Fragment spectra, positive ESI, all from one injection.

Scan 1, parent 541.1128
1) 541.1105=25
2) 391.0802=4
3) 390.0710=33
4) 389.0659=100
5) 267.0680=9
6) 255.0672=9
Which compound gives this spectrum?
Formula candidates: C22H25N2O12S+ (100% of fragment height). Observed at 4.6 min.

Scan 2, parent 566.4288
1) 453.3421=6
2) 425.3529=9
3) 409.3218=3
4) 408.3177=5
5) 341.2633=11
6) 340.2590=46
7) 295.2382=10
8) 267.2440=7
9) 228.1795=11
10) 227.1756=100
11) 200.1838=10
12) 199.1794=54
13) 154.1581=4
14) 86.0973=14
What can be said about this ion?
[M+H]+ of C30H55N5O5; a weak lead is Viscumamide, CCC(C)C1NC(=O)C(CC(C)C)NC(=O)C(C(C)CC)NC(=O)C(CC(C)C)NC(=O)C(CC(C)C)NC1=O or something close to it. Class: Carboxylic acids and derivatives. Observed at 7.2 min.
Chance of each structure for C30H55N5O5 [M+H]+: CC(C)CC1NC(=O)C(CC(C)C)NC(=O)C(CC(C)C)NC(=O)C(CC(C)C)NC(=O)C(CC(C)C)NC1=O (19%); Viscumamide, CCC(C)C1NC(=O)C(CC(C)C)NC(=O)C(C(C)CC)NC(=O)C(CC(C)C)NC(=O)C(CC(C)C)NC1=O (13%); Clavatustide C, CCC(C)C1NC(=O)C(CC(C)C)NC(=O)C(CC(C)C)NC(=O)C(CC(C)C)NC(=O)C(C(C)CC)NC1=O (7%); Cyclo-(L-Ile-Leu-Leu-Leu-Leu), CCC(C)C1NC(=O)C(CC(C)C)NC(=O)C(CC(C)C)NC(=O)C(CC(C)C)NC(=O)C(CC(C)C)NC1=O (7%); not listed (54%)
Assigned peaks: 86.0973 = C5H12N+; 227.1756 = C12H23N2O2+; 267.2440 = C16H31N2O+; 295.2382 = C17H31N2O2+; 340.2590 = C18H34N3O3+; 408.3177 = C18H42N5O5+; 425.3529 = C28H45N2O+; 453.3421 = C24H45N4O4+

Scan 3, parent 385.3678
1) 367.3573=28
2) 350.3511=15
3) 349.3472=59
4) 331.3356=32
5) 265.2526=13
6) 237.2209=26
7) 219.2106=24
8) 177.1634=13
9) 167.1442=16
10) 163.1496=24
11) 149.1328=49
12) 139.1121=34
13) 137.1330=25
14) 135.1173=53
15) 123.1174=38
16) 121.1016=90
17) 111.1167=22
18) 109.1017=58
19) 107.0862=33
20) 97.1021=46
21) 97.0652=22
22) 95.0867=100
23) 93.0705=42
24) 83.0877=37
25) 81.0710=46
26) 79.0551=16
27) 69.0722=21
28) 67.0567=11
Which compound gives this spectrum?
C24H49O3+; most likely C24H48O3 as [M+H]+. No structure assigned. Class: Fatty Acyls. Observed at 8.2 min.
Chance of each structure for C24H48O3 [M+H]+: 24-hydroxytetracosanoate, O=C(O)CCCCCCCCCCCCCCCCCCCCCCCO (20%); 8-hydroxytetracosanoic acid, CCCCCCCCCCCCCCCCC(O)CCCCCCC(=O)O (4%); not listed (76%)
Assigned peaks: 79.0551 = C6H7+; 93.0705 = C7H9+; 97.0652 = C6H9O+; 97.1021 = C7H13+; 107.0862 = C8H11+; 109.1017 = C8H13+; 111.1167 = C8H15+; 121.1016 = C9H13+; 123.1174 = C9H15+; 135.1173 = C10H15+; 137.1330 = C10H17+; 139.1121 = C9H15O+; 149.1328 = C11H17+; 167.1442 = C11H19O+; 177.1634 = C13H21+; 331.3356 = C24H43+ (loss of 3 H2O); 349.3472 = C24H45O+ (loss of 2 H2O); 367.3573 = C24H47O2+ (loss of H2O)

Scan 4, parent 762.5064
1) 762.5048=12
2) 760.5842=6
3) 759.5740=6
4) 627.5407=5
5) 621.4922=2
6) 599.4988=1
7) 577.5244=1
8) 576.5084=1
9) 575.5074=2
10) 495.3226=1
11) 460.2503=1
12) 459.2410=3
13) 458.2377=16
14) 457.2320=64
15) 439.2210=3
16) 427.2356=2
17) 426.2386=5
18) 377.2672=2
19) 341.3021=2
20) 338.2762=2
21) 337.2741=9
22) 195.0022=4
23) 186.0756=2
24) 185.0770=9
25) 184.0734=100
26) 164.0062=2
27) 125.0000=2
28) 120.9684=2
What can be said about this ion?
The ion is C41H74NNaO8P+. Class: Glycerophospholipids. Observed at 8.4 min.
Assigned peaks: 337.2741 = C21H37O3+; 457.2320 = C21H39NaO7P+; 762.5048 = C41H74NNaO8P+ precursor

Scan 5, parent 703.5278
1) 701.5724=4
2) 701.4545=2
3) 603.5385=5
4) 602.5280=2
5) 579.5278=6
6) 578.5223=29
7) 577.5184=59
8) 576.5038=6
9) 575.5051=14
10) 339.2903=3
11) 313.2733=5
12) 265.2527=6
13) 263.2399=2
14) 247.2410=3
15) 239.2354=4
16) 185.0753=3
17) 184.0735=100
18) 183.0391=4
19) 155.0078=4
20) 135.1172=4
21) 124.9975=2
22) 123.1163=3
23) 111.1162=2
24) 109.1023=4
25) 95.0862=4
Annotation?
Formula candidates: C38H75N2O7S+ (87% of fragment height). Observed at 9.3 min.

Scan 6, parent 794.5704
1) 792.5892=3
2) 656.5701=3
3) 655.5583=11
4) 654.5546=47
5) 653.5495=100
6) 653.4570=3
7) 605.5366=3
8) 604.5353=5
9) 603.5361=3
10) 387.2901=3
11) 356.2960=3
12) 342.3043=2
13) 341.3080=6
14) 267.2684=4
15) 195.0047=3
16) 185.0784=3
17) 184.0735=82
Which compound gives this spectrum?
The ion is C45H81NO8P+. Observed at 9.4 min.

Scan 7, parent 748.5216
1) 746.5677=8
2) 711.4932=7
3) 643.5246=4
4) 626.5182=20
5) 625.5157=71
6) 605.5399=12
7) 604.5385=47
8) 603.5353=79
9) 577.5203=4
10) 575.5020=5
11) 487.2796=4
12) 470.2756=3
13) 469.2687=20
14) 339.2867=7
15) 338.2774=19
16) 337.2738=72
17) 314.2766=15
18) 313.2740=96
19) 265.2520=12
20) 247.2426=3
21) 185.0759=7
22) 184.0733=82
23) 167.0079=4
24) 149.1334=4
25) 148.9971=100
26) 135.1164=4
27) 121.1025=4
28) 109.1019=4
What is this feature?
A weak lead: PE O-36:4, C41H76NO7P, [M+Na]+. This ion alone may not settle the call. Observed at 10.1 min.
Assigned peaks: 135.1164 = C10H15+; 148.9971 = C2H7NaO4P+; 167.0079 = C2H9NaO5P+; 265.2520 = C18H33O+; 313.2740 = C19H37O3+; 337.2738 = C21H37O3+; 339.2867 = C19H40NaO3+; 469.2687 = C23H43NaO6P+

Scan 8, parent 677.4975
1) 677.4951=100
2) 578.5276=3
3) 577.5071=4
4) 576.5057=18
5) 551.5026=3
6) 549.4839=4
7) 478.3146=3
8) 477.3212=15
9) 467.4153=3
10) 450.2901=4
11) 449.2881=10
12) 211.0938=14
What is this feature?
Tentative composition C38H70NaO8+. Observed at 11.2 min.
Assigned peaks: 211.0938 = C9H16NaO4+; 449.2881 = C24H42NaO6+; 477.3212 = C26H46NaO6+; 549.4839 = C33H66NaO4+; 677.4951 = C38H70NaO8+ precursor

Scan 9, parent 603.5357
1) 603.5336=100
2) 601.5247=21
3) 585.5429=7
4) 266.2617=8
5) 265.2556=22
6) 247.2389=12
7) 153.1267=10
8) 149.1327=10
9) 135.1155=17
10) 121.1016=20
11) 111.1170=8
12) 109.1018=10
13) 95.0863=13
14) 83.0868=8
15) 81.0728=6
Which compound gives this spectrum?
Tentative composition C39H71O4+. This spectrum alone may not be enough to confirm it. Observed at 11.3 min.

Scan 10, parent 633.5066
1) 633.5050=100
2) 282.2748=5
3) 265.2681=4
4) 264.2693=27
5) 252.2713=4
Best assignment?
Probably HexCer 28:1;O2, C34H65NO8, as [M+NH4]+. Observed at 11.5 min.
Assigned peaks: 264.2693 = C18H34N+; 633.5050 = C34H69N2O8+ precursor

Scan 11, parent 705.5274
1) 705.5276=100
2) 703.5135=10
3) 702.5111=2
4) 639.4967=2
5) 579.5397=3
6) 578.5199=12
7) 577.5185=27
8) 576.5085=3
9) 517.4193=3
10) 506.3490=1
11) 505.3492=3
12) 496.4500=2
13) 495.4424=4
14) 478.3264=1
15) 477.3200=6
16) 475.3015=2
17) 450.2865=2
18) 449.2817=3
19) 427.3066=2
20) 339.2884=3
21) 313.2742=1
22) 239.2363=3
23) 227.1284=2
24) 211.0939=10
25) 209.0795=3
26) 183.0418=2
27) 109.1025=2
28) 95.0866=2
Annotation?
Tentative composition C40H74NaO8+. Observed at 11.6 min.
Assigned peaks: 209.0795 = C9H14NaO4+; 211.0939 = C9H16NaO4+; 227.1284 = C12H19O4+; 239.2363 = C16H31O+; 313.2742 = C19H37O3+; 427.3066 = C24H43O6+; 475.3015 = C26H44NaO6+; 477.3200 = C26H46NaO6+; 495.4424 = C31H59O4+; 505.3492 = C28H50NaO6+; 705.5276 = C40H74NaO8+ precursor

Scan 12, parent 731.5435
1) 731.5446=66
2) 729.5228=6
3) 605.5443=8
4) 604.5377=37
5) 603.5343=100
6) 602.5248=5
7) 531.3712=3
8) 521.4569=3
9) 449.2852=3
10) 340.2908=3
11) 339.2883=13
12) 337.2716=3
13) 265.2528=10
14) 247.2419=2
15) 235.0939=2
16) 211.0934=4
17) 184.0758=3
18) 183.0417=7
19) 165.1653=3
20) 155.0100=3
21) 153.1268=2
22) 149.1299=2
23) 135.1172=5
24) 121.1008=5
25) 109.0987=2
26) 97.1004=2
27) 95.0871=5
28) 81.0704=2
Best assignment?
Tentative composition C42H76NaO8+. Observed at 11.6 min.
Assigned peaks: 121.1008 = C9H13+; 135.1172 = C10H15+; 265.2528 = C18H33O+; 731.5446 = C42H76NaO8+ precursor

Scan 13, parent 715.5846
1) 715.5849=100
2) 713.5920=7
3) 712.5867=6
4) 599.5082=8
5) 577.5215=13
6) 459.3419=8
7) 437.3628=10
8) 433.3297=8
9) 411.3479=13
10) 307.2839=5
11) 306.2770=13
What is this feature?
The ion is C43H80NaO6+. A better scan would help confirm this. Observed at 12.1 min.

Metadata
Source given for the study: food metagenome
Acquired on: maXis
Method: dilution 1x
Material: dried betel nut
Project: GFOP - subsets - Qemistree
